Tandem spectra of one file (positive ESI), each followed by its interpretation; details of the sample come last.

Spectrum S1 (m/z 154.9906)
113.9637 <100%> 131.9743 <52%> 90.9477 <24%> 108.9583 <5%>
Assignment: Likely inorganic or metal-containing ion. (p = 0.80). RT 215 s.

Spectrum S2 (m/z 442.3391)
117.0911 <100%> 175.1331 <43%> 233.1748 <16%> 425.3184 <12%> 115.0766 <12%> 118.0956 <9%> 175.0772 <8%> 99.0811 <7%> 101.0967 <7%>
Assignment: [M+NH4]+ of C21H44O8; a weak lead is PPG (7), CC(O)COC(C)COC(C)COC(C)COC(C)COC(C)COC(C)CO or something close to it. Another ion of the same compound would help confirm this. (p = 0.53). RT 207 s.
Peaks: 99.0811 C6H11O+; 101.0967 C6H13O+; 117.0911 C6H13O2+; 175.1331 C9H19O3+; 233.1748 C12H25O4+

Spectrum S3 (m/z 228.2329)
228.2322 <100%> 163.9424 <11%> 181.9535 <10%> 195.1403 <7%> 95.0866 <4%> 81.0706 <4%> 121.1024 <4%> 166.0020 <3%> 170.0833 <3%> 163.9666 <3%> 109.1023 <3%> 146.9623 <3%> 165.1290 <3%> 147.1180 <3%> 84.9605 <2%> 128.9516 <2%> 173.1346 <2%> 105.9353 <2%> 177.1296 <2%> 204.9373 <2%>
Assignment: Best ion formula, uncertain: C14H30NO+. A better scan would help confirm this. RT 207 s.

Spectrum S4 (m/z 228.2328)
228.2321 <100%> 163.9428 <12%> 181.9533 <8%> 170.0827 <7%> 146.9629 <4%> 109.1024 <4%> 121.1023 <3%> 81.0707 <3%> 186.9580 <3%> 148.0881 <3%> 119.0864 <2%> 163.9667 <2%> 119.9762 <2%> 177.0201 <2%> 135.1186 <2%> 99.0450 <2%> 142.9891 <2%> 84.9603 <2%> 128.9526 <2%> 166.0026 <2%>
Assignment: Likely inorganic or metal-containing ion. (p = 0.80). RT 214 s.

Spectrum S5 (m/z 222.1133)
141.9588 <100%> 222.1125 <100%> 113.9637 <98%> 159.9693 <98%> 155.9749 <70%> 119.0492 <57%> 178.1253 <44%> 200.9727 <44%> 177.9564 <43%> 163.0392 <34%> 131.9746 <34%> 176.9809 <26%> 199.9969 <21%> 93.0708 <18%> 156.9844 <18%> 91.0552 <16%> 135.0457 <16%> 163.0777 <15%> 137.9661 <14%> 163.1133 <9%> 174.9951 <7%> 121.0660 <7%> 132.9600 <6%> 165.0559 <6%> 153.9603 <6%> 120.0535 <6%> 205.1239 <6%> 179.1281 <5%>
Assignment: The ion is C12H16NO3+. A better scan would help confirm this. Much of the strong signal is not assigned to this ion. RT 207 s.

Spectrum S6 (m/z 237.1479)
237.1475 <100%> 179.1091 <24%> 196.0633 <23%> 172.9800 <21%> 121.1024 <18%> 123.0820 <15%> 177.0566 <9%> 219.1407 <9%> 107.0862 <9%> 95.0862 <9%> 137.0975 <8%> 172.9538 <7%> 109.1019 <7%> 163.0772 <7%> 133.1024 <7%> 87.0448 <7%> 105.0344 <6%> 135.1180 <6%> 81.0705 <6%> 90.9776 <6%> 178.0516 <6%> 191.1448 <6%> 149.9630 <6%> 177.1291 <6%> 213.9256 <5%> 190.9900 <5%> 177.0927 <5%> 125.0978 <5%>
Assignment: The ion is C14H21O3+. A better scan would help confirm this. RT 213 s.

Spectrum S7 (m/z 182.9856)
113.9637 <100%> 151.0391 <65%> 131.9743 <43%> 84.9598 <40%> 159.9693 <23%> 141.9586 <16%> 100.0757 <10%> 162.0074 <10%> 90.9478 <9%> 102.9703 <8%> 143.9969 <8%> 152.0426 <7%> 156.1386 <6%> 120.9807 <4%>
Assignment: Likely inorganic or metal-containing ion. (p = 0.80). RT 209 s.

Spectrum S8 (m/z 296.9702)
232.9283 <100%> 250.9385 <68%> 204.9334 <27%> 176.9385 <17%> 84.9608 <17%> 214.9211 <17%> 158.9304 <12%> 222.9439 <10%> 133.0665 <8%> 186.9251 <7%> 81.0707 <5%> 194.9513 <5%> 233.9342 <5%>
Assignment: Likely inorganic or metal-containing ion. (p = 0.80). RT 210 s.

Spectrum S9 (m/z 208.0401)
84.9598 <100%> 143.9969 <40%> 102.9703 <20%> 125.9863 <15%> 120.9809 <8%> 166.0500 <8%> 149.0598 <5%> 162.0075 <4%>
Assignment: Reads as calcium adduct ion (CaC7H10N3O2+). (p = 0.80). RT 208 s.

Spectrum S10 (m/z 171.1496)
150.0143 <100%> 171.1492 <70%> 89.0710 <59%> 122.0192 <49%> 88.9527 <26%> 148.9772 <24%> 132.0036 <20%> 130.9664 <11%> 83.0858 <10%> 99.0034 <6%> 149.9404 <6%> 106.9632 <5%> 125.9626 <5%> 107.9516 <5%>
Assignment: Best ion formula, uncertain: C9H19N2O+. This spectrum alone may not be enough to confirm it. Much of the strong signal is not assigned to this ion. RT 210 s.

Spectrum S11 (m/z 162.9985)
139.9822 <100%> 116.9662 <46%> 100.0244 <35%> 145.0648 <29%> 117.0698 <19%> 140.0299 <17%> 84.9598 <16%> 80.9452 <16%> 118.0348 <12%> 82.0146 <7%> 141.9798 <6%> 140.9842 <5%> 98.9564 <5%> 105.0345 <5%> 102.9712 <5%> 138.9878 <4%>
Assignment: Likely inorganic or metal-containing ion. A better scan would help confirm this. (p = 0.78). RT 212 s.

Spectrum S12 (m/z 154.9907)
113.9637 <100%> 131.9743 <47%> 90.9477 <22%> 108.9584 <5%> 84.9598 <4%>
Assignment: Likely inorganic or metal-containing ion. (p = 0.80). RT 208 s.

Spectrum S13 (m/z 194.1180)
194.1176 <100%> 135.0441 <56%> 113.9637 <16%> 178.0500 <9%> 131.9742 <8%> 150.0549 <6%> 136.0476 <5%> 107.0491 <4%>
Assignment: Ion C11H16NO2+, likely [M+H]+ of C11H15NO2; structure open. (p = 0.73). RT 206 s.
Peaks: 107.0491 C7H7O+ (C4H9NO lost); 135.0441 C8H7O2+ (C3H9N lost); 150.0549 C8H8NO2+ (C3H8 lost); 194.1176 precursor

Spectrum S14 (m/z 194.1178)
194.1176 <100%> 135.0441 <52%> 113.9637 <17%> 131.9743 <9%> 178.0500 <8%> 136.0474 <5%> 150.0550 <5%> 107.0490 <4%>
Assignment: Ion C11H16NO2+, likely [M+H]+ of C11H15NO2; structure open. (p = 0.73). RT 211 s.
Peaks: 107.0490 C7H7O+ (C4H9NO lost); 135.0441 C8H7O2+ (C3H9N lost); 150.0550 C8H8NO2+ (C3H8 lost); 194.1176 precursor

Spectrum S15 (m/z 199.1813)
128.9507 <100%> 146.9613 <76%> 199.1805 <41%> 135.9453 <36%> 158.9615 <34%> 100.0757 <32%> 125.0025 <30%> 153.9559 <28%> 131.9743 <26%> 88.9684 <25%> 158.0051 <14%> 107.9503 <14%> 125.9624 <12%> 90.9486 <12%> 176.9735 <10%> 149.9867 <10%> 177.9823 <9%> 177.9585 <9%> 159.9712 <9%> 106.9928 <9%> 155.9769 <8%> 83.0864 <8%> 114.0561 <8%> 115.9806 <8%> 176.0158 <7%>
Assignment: Best ion formula, uncertain: C11H23N2O+. This spectrum alone may not be enough to confirm it. Much of the strong signal is not assigned to this ion. RT 206 s.

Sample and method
Species: Zea mays
Acquired on: Q-Exactive
Preparation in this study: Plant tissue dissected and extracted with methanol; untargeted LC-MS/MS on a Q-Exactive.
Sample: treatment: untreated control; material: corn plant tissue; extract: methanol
Study: Corn-Bacillus Interaction V
